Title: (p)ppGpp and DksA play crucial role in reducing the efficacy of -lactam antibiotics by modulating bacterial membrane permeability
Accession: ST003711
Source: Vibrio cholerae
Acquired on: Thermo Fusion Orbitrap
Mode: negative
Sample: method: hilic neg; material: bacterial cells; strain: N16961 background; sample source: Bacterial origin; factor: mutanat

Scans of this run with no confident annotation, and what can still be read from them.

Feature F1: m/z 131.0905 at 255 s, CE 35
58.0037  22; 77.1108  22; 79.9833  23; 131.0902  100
Ion formula probably C6H12NO2-. The selected precursor is its M+1 isotope peak.

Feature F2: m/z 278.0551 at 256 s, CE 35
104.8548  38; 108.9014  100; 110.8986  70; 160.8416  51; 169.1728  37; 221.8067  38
Ion formula probably C8H13N3O6P-. Much of the strong signal is not assigned to this ion.

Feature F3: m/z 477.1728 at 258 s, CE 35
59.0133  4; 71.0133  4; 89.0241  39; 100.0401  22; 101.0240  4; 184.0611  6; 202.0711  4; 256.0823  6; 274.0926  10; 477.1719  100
[M-H]- of C19H30N2O12; best candidate, uncertain: (NAG)(anNAM)-None, CC(=O)NC1C(OC2C3COC(O3)C(NC(C)=O)C2OC(C)C(=O)O)OC(CO)C(O)C1O.
Ranked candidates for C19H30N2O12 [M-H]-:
  (NAG)(anNAM)-None, CC(=O)NC1C(OC2C3COC(O3)C(NC(C)=O)C2OC(C)C(=O)O)OC(CO)C(O)C1O (64%)
  none of these (36%)
Assigned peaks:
  59.0133 C2H3O2-
  71.0133 C3H3O2-
  89.0241 C3H5O3-
  100.0401 C4H6NO2-
  101.0240 C4H5O3-
  184.0611 C8H10NO4-
  202.0711 C8H12NO5-
  256.0823 C11H14NO6-
  274.0926 C11H16NO7-
  477.1719 C19H29N2O12- (precursor)

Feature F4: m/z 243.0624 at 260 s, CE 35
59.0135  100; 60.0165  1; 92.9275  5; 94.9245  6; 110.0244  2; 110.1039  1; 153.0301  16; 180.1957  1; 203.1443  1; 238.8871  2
[M-H]- of C9H12N2O6; best candidate, uncertain: Pseudouridine, O=c1[nH]cc(C2OC(CO)C(O)C2O)c(=O)[nH]1.
Ranked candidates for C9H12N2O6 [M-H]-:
  Pseudouridine, O=c1[nH]cc(C2OC(CO)C(O)C2O)c(=O)[nH]1 (60%)
  O=c1cc(C2OC(CO)C(O)C2O)[nH]c(=O)[nH]1 (4%)
  none of these (36%)
Assigned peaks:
  59.0135 C2H3O2- (loss of C7H8N2O4)
  153.0301 C6H5N2O3- (loss of C3H6O3)

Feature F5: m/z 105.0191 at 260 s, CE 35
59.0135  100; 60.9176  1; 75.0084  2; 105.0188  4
Ion formula probably C3H5O4-.
Assigned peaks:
  59.0135 C2H3O2- (loss of CH2O2)
  105.0188 C3H5O4- (precursor)

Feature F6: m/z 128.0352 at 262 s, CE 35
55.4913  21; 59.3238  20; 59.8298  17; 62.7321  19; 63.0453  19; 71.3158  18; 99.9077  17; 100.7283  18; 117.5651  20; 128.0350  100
Composition C5H6NO3-; not identified further. A better scan would help confirm this. Much of the strong signal is not assigned to this ion.

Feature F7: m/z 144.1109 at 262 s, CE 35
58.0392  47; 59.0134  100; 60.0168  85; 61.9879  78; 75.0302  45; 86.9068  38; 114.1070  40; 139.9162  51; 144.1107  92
Ion formula probably C8H15O2-. The selected precursor is its M+1 isotope peak.

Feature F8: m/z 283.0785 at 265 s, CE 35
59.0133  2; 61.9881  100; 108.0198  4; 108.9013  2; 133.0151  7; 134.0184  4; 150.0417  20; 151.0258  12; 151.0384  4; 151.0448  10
Candidate ion formulas, none certain: C8H15N2O9- (34% of fragment height). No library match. The spectrum may be mixed.

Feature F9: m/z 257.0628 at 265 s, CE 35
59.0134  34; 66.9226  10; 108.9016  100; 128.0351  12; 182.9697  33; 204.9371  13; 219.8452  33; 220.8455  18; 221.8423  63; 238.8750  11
Composition C8H15ClNO6-; not identified further. The selected precursor is its M+1 isotope peak.

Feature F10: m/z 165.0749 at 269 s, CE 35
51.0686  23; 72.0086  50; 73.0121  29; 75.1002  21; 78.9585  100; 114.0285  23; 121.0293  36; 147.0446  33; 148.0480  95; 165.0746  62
Composition C9H10NO2-; not identified further. The selected precursor is its M+1 isotope peak.

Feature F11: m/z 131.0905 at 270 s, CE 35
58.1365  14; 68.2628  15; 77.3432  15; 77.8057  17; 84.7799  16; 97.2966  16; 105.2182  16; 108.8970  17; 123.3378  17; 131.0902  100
Ion formula probably C6H12NO2-. The selected precursor is its M+1 isotope peak.

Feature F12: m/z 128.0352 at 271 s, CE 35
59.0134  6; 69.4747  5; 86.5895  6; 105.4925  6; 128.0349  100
Composition C5H6NO3-; not identified further. A better scan would help confirm this.

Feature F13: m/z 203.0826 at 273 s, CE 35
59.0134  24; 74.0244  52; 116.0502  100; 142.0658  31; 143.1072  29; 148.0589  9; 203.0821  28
[M-H]- of C11H12N2O2; best candidate, uncertain: Tryptophan, NC(Cc1c[nH]c2ccccc12)C(=O)O.
Ranked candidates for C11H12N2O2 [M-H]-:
  Tryptophan, NC(Cc1c[nH]c2ccccc12)C(=O)O (56%)
  none of these (44%)
Assigned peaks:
  59.0134 C2H3O2- (loss of C9H8N2)
  74.0244 C2H4NO2- (loss of C9H7N)
  116.0502 C8H6N- (loss of C3H5NO2)
  142.0658 C10H8N- (loss of CH3NO2)
  203.0821 C11H11N2O2- (precursor)

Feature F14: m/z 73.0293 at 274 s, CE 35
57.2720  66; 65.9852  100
Composition C3H5O2-; not identified further. Possibly formed in the source. Much of the strong signal is not assigned to this ion.

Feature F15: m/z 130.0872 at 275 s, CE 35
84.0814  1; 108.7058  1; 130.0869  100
Composition C6H12NO2-; not identified further. A better scan would help confirm this.

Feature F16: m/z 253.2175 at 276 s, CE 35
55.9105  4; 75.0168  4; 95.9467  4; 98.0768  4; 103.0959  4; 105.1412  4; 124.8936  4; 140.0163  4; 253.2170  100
Ion formula probably C16H29O2-.

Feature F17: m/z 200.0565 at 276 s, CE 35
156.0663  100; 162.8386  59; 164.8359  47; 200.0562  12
Ion formula probably C8H10NO5-.

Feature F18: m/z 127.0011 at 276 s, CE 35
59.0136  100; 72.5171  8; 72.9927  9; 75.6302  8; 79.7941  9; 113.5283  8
C3H4NaO4-; most likely C3H6O4 as [M+Na-2H]-. No structure assigned. This ion alone may not settle the call.
Assigned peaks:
  59.0136 C2H3O2- (loss of CHNaO2)
  72.9927 C2HO3- (loss of CH3NaO)

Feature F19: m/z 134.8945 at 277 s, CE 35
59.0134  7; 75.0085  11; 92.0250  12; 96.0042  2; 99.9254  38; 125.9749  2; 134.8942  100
No confident formula. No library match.

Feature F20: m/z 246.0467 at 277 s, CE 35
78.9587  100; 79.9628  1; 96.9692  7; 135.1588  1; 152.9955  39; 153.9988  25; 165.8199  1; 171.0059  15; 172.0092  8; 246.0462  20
[M-H]- of C6H15O8P; best candidate, uncertain: glycero-3-phospho-(1'-glycerol), O=P(O)(OCC(O)CO)OCC(O)CO. The selected precursor is its M+1 isotope peak.

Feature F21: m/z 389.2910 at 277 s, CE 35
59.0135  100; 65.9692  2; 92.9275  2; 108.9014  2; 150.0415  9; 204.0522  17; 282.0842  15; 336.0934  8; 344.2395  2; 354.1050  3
Ion formula probably C21H41O6-.
Assigned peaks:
  59.0135 C2H3O2-

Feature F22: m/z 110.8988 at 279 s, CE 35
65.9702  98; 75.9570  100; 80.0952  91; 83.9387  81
Reads as inorganic or metal-containing ion.

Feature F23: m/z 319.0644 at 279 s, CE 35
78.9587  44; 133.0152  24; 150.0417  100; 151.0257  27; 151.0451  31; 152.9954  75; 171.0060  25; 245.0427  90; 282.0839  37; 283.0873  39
[M+Cl]- of C10H13N5O5, probably Guanosine, Nc1nc2c(ncn2C2OC(CO)C(O)C2O)c(=O)[nH]1. The selected precursor is its M+1 isotope peak.

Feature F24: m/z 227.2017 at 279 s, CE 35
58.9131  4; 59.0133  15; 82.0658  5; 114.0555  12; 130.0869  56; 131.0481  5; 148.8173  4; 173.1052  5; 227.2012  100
C14H27O2-; most likely C14H28O2 as [M-H]-. No structure assigned.

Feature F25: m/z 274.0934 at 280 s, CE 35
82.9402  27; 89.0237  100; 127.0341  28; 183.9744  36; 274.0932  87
C11H16NO7-; most likely C11H17NO7 as [M-H]-. No structure assigned.
Ranked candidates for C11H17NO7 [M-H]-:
  CC(O)=NC1C2OCC(O2)C(O)C1OC(C)C(=O)O (35%)
  CC(=O)NC1C2COC(O2)C(O)C1OC(C)C(=O)O (3%)
  O=C(O)CCOC(=O)C1CC(OCCC(=O)O)CN1 (3%)
  none of these (59%)
Assigned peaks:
  89.0237 C3H5O3- (loss of C8H11NO4)
  274.0932 C11H16NO7- (precursor)

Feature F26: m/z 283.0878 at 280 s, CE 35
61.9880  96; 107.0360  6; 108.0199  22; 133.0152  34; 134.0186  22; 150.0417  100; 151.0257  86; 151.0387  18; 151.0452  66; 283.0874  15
Composition C10H12N5O5-; not identified further. The selected precursor is its M+1 isotope peak. The spectrum may be mixed.

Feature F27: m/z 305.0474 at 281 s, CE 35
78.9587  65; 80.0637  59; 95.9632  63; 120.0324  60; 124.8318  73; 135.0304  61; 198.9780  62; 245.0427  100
C10H12ClN4O5-; most likely C10H12N4O5 as [M+Cl]-. No structure assigned. The selected precursor is its M+2 isotope peak.

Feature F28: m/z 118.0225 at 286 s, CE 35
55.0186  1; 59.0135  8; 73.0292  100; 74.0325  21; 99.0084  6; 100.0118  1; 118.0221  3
[M-H]- of C4H6O4, probably Succinic acid, O=C(O)CCC(=O)O. The selected precursor is its M+1 isotope peak.

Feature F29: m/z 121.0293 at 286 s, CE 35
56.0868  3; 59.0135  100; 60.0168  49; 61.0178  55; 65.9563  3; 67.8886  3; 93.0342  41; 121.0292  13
C7H5O2-; most likely C7H6O2 as [M-H]-. No structure assigned.

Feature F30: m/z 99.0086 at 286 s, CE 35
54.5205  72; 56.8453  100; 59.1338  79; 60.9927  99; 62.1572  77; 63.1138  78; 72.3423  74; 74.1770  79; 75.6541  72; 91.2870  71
Ion formula probably C4H3O3-. A better scan would help confirm this. Much of the strong signal is not assigned to this ion.

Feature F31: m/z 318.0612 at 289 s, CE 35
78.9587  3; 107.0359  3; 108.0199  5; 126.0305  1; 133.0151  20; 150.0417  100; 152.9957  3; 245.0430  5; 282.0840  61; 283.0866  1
[M+Cl]- of C10H13N5O5, probably Guanosine, Nc1nc2c(ncn2C2OC(CO)C(O)C2O)c(=O)[nH]1. Likely class: Purine nucleosides.
Ranked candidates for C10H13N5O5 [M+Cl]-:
  Guanosine, Nc1nc2c(ncn2C2OC(CO)C(O)C2O)c(=O)[nH]1 (87%)
  none of these (13%)
Assigned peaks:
  108.0199 C4H2N3O-
  150.0417 C5H4N5O- from *n1cnc2c(=O)[nH]c(N)nc21
  245.0430 C8H10ClN4O3- (loss of C2H3NO2)
  282.0840 C10H12N5O5- (loss of HCl)

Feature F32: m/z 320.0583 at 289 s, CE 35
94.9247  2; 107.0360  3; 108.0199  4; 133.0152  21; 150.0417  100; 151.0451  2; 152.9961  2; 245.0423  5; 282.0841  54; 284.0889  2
[M+Cl]- of C10H13N5O5, probably Guanosine, Nc1nc2c(ncn2C2OC(CO)C(O)C2O)c(=O)[nH]1. The selected precursor is its M+2 isotope peak.

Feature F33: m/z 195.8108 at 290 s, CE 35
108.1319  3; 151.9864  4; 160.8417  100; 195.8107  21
Reads as inorganic or metal-containing ion. A better scan would help confirm this.

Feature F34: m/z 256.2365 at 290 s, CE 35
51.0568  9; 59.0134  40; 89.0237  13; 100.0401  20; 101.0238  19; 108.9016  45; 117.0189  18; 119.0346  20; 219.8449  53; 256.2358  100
Ion formula probably C16H31O2-. The selected precursor is its M+1 isotope peak. The spectrum may be mixed.
